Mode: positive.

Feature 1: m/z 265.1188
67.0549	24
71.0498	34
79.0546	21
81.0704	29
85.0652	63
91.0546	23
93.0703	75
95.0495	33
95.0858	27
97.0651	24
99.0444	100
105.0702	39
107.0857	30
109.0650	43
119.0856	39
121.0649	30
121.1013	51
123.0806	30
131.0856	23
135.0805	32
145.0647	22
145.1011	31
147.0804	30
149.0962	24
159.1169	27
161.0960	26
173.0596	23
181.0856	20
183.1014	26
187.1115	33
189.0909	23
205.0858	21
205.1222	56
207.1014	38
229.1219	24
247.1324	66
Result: Tentative composition C13H17N2O4+. This scan alone may not settle the call. Estimated probability 0.77. RT = 3.2 min

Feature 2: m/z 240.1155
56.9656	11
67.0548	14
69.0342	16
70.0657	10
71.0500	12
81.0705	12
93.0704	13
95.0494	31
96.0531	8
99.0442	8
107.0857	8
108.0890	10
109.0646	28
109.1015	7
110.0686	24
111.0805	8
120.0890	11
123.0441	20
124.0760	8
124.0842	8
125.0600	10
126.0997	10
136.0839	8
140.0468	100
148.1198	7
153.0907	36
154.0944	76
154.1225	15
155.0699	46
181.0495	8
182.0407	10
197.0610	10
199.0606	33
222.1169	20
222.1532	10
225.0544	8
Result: Small ions: 154.1225 C9H16NO+, 124.0760 C7H10NO+, 111.0805 C7H11O+, 109.1015 C8H13+, 109.0646 C7H9O+, 107.0857 C8H11+, 95.0494 C6H7O+, 93.0704 C7H9+. RT = 3.2 min

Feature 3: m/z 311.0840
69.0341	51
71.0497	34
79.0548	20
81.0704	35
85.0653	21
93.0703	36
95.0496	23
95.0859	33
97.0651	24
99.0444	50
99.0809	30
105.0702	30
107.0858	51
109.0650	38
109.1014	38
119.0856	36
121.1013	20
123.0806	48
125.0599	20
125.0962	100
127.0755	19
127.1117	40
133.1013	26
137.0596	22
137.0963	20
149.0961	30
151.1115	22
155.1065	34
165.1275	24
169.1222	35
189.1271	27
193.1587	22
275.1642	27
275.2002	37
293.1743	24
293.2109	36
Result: Small ions: 119.0856 C9H11+, 109.1014 C8H13+, 109.0650 C7H9O+, 107.0858 C8H11+, 99.0444 C5H7O2+, 95.0859 C7H11+, 93.0703 C7H9+, 81.0704 C6H9+. RT = 3.1 min

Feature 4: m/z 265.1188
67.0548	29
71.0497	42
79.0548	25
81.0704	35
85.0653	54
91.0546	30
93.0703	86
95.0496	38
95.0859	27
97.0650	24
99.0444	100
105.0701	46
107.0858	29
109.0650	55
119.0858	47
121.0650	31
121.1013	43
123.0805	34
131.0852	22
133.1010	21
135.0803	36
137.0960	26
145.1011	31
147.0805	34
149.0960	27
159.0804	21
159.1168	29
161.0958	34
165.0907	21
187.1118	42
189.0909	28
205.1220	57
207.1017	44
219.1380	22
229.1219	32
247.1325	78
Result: The ion is C13H17N2O4+. This scan alone may not settle the call. Estimated probability 0.91. RT = 3.1 min

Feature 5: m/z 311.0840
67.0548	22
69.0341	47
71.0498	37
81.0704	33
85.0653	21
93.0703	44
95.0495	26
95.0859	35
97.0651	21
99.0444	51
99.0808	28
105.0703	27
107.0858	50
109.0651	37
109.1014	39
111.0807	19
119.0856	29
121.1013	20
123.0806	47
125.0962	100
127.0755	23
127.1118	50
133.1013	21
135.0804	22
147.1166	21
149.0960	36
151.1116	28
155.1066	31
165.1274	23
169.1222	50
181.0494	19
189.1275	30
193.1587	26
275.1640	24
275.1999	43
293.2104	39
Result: Small ions: 119.0856 C9H11+, 109.1014 C8H13+, 109.0651 C7H9O+, 107.0858 C8H11+, 99.0808 C6H11O+, 99.0444 C5H7O2+, 95.0859 C7H11+, 93.0703 C7H9+. RT = 3.1 min

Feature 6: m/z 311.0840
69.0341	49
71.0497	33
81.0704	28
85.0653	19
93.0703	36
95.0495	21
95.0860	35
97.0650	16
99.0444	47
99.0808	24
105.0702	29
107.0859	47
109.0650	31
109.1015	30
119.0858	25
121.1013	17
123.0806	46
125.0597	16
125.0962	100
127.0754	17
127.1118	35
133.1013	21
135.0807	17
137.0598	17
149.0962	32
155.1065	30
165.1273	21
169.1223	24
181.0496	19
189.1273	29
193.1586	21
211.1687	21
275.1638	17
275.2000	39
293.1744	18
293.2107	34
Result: Small ions: 109.1015 C8H13+, 109.0650 C7H9O+, 107.0859 C8H11+, 105.0702 C8H9+, 99.0444 C5H7O2+, 95.0860 C7H11+, 93.0703 C7H9+, 81.0704 C6H9+. RT = 3.2 min

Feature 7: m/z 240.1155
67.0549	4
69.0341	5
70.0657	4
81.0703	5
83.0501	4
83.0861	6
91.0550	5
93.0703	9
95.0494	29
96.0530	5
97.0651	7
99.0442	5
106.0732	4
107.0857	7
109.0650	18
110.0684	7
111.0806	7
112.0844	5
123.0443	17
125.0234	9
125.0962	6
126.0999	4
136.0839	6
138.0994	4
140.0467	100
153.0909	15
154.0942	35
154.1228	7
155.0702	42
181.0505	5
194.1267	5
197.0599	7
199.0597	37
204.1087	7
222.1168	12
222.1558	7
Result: Small ions: 154.1228 C9H16NO+, 125.0962 C8H13O+, 111.0806 C7H11O+, 109.0650 C7H9O+, 107.0857 C8H11+, 97.0651 C6H9O+, 95.0494 C6H7O+, 93.0703 C7H9+. RT = 3.2 min

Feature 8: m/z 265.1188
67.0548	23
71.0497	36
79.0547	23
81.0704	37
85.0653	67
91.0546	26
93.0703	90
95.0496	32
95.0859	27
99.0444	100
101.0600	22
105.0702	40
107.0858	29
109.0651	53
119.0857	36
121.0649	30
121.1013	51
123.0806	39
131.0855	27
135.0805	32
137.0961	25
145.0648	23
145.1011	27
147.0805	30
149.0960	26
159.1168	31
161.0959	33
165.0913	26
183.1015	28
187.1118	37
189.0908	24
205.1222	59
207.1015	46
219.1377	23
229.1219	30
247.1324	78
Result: Tentative composition C13H17N2O4+. This scan alone may not settle the call. Estimated probability 0.77. RT = 3.2 min

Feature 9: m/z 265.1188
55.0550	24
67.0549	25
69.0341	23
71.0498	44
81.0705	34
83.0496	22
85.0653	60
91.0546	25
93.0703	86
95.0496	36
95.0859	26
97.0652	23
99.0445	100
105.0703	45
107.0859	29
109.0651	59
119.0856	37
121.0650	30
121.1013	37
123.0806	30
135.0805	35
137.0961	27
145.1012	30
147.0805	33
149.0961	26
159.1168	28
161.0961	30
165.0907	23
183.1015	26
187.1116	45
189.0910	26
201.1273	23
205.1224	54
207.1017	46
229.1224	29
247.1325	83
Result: The ion is C13H17N2O4+. This scan alone may not settle the call. Estimated probability 0.91. RT = 3.1 min

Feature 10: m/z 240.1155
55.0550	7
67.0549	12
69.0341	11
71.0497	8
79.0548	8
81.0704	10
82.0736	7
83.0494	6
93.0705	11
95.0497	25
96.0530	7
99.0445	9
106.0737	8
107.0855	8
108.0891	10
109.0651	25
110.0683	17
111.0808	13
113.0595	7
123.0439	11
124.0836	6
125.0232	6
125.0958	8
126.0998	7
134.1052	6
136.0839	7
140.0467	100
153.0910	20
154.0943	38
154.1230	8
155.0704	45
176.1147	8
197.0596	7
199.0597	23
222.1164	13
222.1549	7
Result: Small ions: 154.1230 C9H16NO+, 125.0958 C8H13O+, 111.0808 C7H11O+, 109.0651 C7H9O+, 107.0855 C8H11+, 95.0497 C6H7O+, 81.0704 C6H9+, 71.0497 C4H7O+. RT = 3.2 min

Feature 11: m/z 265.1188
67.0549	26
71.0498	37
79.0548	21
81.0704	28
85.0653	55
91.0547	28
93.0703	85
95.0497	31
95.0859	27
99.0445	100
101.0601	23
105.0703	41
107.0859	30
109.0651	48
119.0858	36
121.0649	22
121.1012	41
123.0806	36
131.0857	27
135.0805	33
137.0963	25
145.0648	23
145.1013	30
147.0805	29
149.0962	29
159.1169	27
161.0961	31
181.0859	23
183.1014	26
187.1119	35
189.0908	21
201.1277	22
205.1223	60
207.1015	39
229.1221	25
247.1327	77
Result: Tentative composition C13H17N2O4+. This scan alone may not settle the call. Estimated probability 0.77. RT = 3.1 min

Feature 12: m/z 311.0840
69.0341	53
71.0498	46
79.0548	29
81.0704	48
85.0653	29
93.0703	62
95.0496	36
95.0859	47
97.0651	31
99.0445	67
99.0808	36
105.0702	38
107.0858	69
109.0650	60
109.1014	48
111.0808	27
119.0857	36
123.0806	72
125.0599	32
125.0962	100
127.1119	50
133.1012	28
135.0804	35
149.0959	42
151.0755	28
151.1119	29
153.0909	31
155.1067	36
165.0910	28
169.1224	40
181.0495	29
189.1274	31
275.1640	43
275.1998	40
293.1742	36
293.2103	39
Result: Small ions: 109.1014 C8H13+, 109.0650 C7H9O+, 107.0858 C8H11+, 105.0702 C8H9+, 99.0445 C5H7O2+, 95.0859 C7H11+, 93.0703 C7H9+, 81.0704 C6H9+. Ranked ion formulas (unconfirmed): C18H16O3P+, score 0.32. RT = 3.1 min

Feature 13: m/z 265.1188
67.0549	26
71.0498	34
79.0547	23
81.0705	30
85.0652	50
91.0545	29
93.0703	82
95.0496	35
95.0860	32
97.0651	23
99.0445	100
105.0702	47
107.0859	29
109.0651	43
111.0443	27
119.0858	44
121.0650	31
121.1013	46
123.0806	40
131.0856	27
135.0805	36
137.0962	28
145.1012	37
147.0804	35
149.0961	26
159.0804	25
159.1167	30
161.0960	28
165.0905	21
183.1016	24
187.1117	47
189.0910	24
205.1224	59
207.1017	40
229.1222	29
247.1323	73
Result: The ion is C13H17N2O4+. This scan alone may not settle the call. Estimated probability 0.91. RT = 3.1 min

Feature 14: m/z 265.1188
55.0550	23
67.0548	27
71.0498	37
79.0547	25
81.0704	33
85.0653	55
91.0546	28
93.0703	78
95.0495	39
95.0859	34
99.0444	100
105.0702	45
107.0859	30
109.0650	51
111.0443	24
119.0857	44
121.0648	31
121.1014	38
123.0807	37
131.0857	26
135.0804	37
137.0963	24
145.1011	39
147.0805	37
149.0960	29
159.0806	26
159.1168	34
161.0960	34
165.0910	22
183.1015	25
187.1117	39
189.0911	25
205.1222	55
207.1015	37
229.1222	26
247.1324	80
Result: The ion is C13H17N2O4+. This scan alone may not settle the call. Estimated probability 0.91. RT = 3.1 min

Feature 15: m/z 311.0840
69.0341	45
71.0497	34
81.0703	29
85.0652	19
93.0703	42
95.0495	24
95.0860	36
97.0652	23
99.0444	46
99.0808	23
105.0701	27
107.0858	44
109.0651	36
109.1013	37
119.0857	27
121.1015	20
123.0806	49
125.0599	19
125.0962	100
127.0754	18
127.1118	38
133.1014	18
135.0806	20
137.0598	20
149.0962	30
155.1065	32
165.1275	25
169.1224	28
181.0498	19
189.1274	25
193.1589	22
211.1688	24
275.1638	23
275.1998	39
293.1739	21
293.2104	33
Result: Small ions: 119.0857 C9H11+, 109.1013 C8H13+, 109.0651 C7H9O+, 107.0858 C8H11+, 99.0444 C5H7O2+, 95.0860 C7H11+, 93.0703 C7H9+, 81.0703 C6H9+. Ranked ion formulas (unconfirmed): C18H16O3P+, score 0.40; C19H16ClO2+, score 0.20. RT = 3.2 min

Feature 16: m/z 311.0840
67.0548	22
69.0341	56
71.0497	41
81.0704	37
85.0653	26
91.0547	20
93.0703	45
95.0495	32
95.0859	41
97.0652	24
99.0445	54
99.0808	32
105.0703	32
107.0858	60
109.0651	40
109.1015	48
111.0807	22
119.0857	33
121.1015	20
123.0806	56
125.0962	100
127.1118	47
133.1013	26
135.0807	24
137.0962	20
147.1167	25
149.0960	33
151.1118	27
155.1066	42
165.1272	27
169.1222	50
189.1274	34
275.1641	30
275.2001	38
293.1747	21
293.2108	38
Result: Small ions: 119.0857 C9H11+, 109.1015 C8H13+, 109.0651 C7H9O+, 107.0858 C8H11+, 99.0445 C5H7O2+, 95.0859 C7H11+, 93.0703 C7H9+, 81.0704 C6H9+. RT = 3.1 min

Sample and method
Source given for the study: chemicals
Mass spectrometer: Q Exactive Plus
Study design: Swabs were taken from surfaces such as door handles, a microwave door, a stair handrail, taps and a water fountain, and analysed by LC-MS. The design compares surface types, with blanks, pooled QC and a standard mix as controls.
Preparation in this study: Surface swabs extracted and analysed by LC-MS on a Q Exactive Plus, positive mode.
Method: positive mode, Q Exactive Plus
Material: surface swab
Setting: microwave door
Study: 06242021-swab-project- -run-by
